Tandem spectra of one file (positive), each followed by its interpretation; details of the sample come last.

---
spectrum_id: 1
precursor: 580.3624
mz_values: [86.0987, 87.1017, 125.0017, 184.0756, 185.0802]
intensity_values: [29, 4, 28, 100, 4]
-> Ion C28H55NO9P+, likely [M+H]+ of C28H54NO9P; structure open. Class: Glycerophospholipids. (p = 0.92). Retention 525 s.
Peak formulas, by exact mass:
  184.0756 C12H10NO+

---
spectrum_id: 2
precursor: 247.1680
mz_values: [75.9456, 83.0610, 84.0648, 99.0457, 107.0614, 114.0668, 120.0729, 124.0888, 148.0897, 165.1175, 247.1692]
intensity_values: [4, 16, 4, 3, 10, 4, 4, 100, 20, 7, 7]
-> The ion is C12H19N6+. A better scan would help confirm this. Some main peaks are unassigned, so the spectrum may be mixed. Retention 528 s.

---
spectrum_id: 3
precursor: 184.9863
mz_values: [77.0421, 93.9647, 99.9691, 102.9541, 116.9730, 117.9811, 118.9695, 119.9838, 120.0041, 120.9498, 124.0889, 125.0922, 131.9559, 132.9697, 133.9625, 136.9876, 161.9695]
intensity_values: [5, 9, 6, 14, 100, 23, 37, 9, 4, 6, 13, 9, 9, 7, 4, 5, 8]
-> Reads as inorganic or metal-containing ion. (p = 0.80). Retention 528 s.

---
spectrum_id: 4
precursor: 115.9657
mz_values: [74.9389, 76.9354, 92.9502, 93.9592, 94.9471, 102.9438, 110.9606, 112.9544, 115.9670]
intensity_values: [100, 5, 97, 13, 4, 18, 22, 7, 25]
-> Reads as inorganic or metal-containing ion. (p = 0.80). Retention 529 s.

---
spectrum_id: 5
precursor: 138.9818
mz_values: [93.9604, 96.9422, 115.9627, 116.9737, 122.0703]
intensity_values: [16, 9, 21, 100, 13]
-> Reads as inorganic or metal-containing ion. (p = 0.80). Retention 530 s.

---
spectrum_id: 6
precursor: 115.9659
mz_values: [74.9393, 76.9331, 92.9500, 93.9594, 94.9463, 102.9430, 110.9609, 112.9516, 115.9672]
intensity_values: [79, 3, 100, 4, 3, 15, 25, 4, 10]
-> Reads as inorganic or metal-containing ion. (p = 0.80). Retention 531 s.

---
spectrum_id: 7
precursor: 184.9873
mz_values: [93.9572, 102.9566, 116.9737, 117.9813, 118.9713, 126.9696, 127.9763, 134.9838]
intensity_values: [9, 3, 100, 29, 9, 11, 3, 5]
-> Reads as inorganic or metal-containing ion. (p = 0.80). Retention 531 s.

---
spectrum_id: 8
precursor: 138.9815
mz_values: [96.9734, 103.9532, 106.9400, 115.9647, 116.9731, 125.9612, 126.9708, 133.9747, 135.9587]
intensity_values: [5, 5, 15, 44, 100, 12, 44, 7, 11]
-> Reads as inorganic or metal-containing ion. (p = 0.80). Retention 531 s.

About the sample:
Organism: Mus musculus
Mass spectrometer: maXis
Health: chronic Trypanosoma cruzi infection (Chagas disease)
Material: heart tissue
Data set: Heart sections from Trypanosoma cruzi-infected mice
